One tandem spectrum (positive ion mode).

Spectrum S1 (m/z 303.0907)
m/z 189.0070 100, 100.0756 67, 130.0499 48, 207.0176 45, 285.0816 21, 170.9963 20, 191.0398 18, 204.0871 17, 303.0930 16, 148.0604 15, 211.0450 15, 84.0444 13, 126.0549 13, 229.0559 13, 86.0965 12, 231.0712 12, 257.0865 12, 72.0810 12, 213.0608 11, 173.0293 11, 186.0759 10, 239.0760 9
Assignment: Precursor loses H2O to 285.0816, CH2O2 to 257.0865. Low-mass fragments fit 100.0756 C5H10NO+, 86.0965 C5H12N+, 84.0444 C4H6NO+, 72.0810 C4H10N+. It comes off at 0.5 min.

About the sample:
Species: Homo sapiens
MS platform: Q Exactive
Study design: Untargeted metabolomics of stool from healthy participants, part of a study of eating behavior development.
Clinical group: healthy
Method: C18 RP-UHPLC, Q Exactive, positive mode
Material: stool
Extract: ethanol-water (9:1)
Dataset: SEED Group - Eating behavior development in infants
Keywords: Metabolomics
